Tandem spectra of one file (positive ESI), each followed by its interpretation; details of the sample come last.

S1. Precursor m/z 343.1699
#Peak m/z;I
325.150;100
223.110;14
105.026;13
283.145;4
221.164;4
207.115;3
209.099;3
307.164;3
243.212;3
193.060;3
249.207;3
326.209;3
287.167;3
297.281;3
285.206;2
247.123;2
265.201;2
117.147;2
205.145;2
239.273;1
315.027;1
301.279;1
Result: Ion formula probably C24H23O2+. A better scan would help confirm this. Much of the strong signal is not assigned to this ion. Elutes at 13.8 min.

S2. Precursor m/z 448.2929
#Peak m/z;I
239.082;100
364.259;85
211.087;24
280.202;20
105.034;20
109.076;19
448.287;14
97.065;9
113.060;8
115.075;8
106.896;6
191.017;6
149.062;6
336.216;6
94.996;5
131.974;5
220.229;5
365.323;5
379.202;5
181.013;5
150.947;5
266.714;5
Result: Fragments with one fitting formula: 113.060 C6H9O2+, 109.076 C6H9N2+, 97.065 C6H9O+. Elutes at 13.7 min.

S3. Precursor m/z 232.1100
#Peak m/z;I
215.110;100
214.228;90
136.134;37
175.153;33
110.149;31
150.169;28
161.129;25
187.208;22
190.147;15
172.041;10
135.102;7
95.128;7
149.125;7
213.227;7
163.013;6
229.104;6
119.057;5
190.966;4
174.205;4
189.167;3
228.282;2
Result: Unassigned. Elutes at 12.7 min.

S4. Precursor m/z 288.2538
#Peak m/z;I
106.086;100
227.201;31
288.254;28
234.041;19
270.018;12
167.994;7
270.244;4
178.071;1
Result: Tentatively Lauryl diethanolamide, CCCCCCCCCCCC(=O)N(CCO)CCO or a related isomer (C16H33NO3, [M+H]+). Class: Fatty Acyls. Confidence 0.63. Elutes at 12.9 min.
Structure candidates for C16H33NO3 [M+H]+, most likely first: 0.63 Lauryl diethanolamide, CCCCCCCCCCCC(=O)N(CCO)CCO; 0.37 none of these
Peaks: 106.086: C4H12NO2+; 227.201: C14H27O2+ (C2H7NO lost); 288.254: precursor

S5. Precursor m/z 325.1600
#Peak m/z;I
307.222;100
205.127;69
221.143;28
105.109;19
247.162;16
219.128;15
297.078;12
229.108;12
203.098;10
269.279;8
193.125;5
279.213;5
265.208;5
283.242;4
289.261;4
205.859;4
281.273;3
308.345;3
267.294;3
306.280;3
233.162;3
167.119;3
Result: Composition C24H21O+; not identified further. A better scan would help confirm this. Much of the strong signal is not assigned to this ion. Elutes at 13.7 min.

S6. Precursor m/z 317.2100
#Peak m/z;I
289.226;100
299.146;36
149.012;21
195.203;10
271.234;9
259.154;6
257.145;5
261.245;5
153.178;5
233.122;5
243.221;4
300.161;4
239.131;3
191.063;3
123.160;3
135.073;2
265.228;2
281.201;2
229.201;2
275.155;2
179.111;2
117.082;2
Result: Composition C20H29O3+; not identified further. A better scan would help confirm this. Much of the strong signal is not assigned to this ion. Elutes at 13.3 min.

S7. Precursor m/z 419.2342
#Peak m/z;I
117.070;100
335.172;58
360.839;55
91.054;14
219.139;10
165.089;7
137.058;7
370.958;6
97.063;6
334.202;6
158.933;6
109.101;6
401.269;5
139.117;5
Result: Fragments with one fitting formula: 117.070 C9H9+, 109.101 C8H13+, 91.054 C7H7+. Elutes at 12.6 min.

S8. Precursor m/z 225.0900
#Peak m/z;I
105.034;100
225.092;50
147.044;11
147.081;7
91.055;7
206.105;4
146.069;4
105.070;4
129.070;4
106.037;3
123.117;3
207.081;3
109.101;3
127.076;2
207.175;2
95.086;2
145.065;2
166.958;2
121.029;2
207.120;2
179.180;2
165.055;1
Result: Tentatively Dibenzoylmethane, O=C(CC(=O)c1ccccc1)c1ccccc1 or a related isomer (C15H12O2, [M+H]+). Confidence 0.53. Elutes at 13.8 min.
Structure candidates for C15H12O2 [M+H]+, most likely first: 0.41 Dibenzoylmethane, O=C(CC(=O)c1ccccc1)c1ccccc1; 0.59 none of these
Peaks: 91.055: C7H7+; 105.034: C7H5O+; 147.044: C9H7O2+ (C6H6 lost); 225.092: precursor

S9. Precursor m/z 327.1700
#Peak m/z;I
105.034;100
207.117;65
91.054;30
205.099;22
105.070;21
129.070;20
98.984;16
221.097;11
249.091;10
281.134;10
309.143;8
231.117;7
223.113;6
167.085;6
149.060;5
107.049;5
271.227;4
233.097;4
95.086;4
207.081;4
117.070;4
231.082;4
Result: Ion formula probably C19H23N2O3+. Confidence 0.88. Elutes at 13.0 min.
Peaks: 91.054: C7H7+; 105.034: C7H5O+; 105.070: C8H9+; 107.049: C7H7O+; 129.070: C10H9+; 149.060: C9H9O2+; 167.085: C13H11+; 207.117: C16H15+; 221.097: C16H13O+; 223.113: C16H15O+; 231.117: C18H15+ (CH8N2O3 lost); 233.097: C17H13O+ (C2H10N2O2 lost); 249.091: C17H13O2+ (C2H10N2O lost)

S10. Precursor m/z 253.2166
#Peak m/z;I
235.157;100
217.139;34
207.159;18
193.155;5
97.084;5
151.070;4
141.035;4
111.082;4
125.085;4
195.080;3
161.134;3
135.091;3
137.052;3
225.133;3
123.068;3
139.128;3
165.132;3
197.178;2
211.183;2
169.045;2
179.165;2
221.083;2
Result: Composition C16H29O2+; not identified further. A better scan would help confirm this. Much of the strong signal is not assigned to this ion. Elutes at 12.5 min.

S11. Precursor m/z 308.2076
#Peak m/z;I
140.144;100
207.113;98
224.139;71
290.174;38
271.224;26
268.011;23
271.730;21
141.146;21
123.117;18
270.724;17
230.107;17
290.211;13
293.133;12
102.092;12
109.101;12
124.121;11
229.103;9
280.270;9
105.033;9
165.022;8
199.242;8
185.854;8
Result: Fragments with one fitting formula: 140.144 C9H18N+, 102.092 C5H12NO+. Elutes at 12.9 min.

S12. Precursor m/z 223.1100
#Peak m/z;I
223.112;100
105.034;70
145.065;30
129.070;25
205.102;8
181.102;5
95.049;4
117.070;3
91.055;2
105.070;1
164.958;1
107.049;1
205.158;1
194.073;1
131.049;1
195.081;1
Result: Likely formula C16H14O ([M+H]+, ion C16H15O+). Confidence 0.86. Elutes at 12.1 min.
Structure candidates for C16H14O [M+H]+, most likely first: 0.07 Dypnone, CC(=CC(=O)c1ccccc1)c1ccccc1; 0.07 3-(4-methylphenyl)-1-phenylprop-2-en-1-one, Cc1ccc(C=CC(=O)c2ccccc2)cc1; 0.07 3-cyclohepta-1,3,6-trien-1-yl-1-phenylprop-2-en-1-one, O=C(C=CC1=CC=CCC=C1)c1ccccc1; 0.03 3-cyclohepta-1,4,6-trien-1-yl-1-phenylprop-2-en-1-one, O=C(C=CC1=CCC=CC=C1)c1ccccc1; 0.76 none of these
Peaks: 95.049: C6H7O+; 105.034: C7H5O+; 117.070: C9H9+; 129.070: C10H9+ (C6H6O lost); 145.065: C10H9O+ (C6H6 lost); 181.102: C14H13+ (C2H2O lost); 205.102: C16H13+ (H2O lost); 223.112: precursor

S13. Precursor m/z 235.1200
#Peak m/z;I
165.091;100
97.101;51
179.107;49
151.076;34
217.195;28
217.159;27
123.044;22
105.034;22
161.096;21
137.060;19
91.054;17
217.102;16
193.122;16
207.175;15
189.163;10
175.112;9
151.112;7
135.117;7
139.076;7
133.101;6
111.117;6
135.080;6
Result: Fragments with one fitting formula: 133.101 C10H13+, 111.117 C8H15+, 97.101 C7H13+, 91.054 C7H7+. Possible markers: 91.054 (benzyl or tropylium). Elutes at 13.5 min.

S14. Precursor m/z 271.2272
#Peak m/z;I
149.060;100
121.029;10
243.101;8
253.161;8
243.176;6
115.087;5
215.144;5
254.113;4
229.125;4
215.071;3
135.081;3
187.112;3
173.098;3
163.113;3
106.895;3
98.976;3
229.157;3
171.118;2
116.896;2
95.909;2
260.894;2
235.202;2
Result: Composition C16H31O3+; not identified further. Another ion of the same compound would help confirm this. Elutes at 12.9 min.

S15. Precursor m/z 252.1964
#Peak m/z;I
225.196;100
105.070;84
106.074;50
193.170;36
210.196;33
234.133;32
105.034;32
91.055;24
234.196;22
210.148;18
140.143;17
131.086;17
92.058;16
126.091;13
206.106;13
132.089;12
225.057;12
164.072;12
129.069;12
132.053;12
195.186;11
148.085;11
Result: Ion formula probably C15H26NO2+. Elutes at 13.9 min.

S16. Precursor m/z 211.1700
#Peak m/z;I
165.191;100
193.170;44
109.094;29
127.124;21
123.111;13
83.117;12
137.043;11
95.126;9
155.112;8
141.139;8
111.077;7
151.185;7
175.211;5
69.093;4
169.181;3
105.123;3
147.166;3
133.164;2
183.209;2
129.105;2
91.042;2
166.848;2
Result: Composition C13H23O2+; not identified further. A better scan would help confirm this. Much of the strong signal is not assigned to this ion. Elutes at 12.5 min.

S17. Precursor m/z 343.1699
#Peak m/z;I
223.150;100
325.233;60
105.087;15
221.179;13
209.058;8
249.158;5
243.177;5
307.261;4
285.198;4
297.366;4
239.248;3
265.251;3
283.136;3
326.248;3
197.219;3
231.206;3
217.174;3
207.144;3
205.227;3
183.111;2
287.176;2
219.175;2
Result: Ion formula probably C24H23O2+. A better scan would help confirm this. Much of the strong signal is not assigned to this ion. Elutes at 12.8 min.

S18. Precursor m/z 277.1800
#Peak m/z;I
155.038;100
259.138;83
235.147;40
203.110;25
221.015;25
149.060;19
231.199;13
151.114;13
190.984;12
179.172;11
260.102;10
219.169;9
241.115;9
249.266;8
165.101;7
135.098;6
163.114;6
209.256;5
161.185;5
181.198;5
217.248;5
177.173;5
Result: Composition C17H25O3+; not identified further. A better scan would help confirm this. Much of the strong signal is not assigned to this ion. Elutes at 13.9 min.

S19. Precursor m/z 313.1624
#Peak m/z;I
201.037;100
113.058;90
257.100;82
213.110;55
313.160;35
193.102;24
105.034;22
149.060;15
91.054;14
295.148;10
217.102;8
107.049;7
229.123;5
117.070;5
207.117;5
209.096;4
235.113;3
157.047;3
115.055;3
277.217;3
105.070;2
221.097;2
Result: Ion formula probably C14H26NaO6+. The call may need more than this one scan. Confidence 0.62. Elutes at 13.4 min.
Peaks: 91.054: C7H7+; 105.034: C7H5O+; 107.049: C7H7O+; 113.058: C4H10NaO2+; 117.070: C9H9+; 149.060: C9H9O2+; 201.037: C6H10NaO6+; 213.110: C9H18NaO4+; 257.100: C10H18NaO6+ (C4H8 lost); 313.160: precursor

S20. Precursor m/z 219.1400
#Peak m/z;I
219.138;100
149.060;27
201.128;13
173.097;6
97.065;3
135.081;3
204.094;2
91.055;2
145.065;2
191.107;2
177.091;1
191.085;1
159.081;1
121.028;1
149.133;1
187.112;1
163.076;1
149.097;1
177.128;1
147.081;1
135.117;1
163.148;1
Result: Likely formula C14H18O2 ([M+H]+, ion C14H19O2+). Confidence 0.75. Elutes at 12.8 min.
Peaks: 91.055: C7H7+; 97.065: C6H9O+; 121.028: C7H5O2+ (C7H14 lost); 135.081: C9H11O+ (C5H8O lost); 145.065: C10H9O+ (C4H10O lost); 149.060: C9H9O2+ (C5H10 lost); 159.081: C11H11O+ (C3H8O lost); 173.097: C12H13O+ (C2H6O lost); 177.091: C11H13O2+ (C3H6 lost); 191.107: C12H15O2+ (C2H4 lost); 201.128: C14H17O+ (H2O lost); 219.138: precursor

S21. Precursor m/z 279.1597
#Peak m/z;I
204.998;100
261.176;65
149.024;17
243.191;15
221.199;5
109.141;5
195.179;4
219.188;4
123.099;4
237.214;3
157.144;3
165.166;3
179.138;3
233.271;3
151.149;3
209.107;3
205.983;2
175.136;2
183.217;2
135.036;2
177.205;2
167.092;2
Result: Composition C16H23O4+; not identified further. A better scan would help confirm this. Much of the strong signal is not assigned to this ion. Elutes at 14.0 min.

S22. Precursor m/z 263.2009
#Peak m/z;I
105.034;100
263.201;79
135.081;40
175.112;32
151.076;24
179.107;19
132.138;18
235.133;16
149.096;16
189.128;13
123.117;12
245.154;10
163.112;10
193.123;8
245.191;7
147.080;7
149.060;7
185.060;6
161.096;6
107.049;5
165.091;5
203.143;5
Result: Ion formula probably C17H27O2+. Confidence 0.89. Elutes at 12.4 min.
Peaks: 105.034: C7H5O+; 107.049: C7H7O+; 123.117: C9H15+; 135.081: C9H11O+; 147.080: C10H11O+; 149.060: C9H9O2+; 149.096: C10H13O+; 151.076: C9H11O2+; 161.096: C11H13O+; 163.112: C11H15O+; 165.091: C10H13O2+ (C7H14 lost); 175.112: C12H15O+ (C5H12O lost); 179.107: C11H15O2+ (C6H12 lost); 189.128: C13H17O+ (C4H10O lost); 193.123: C12H17O2+ (C5H10 lost); 203.143: C14H19O+ (C3H8O lost); 245.191: C17H25O+ (H2O lost); 263.201: precursor

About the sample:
Species: Homo sapiens
Acquired on: LTQ Orbitrap Velos
Treatment: mock infection
Time: 0 h
Material: primary human airway epithelial cells
Method: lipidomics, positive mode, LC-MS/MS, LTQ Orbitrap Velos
Extract: MPLEx chloroform/methanol, lipid phase
Title: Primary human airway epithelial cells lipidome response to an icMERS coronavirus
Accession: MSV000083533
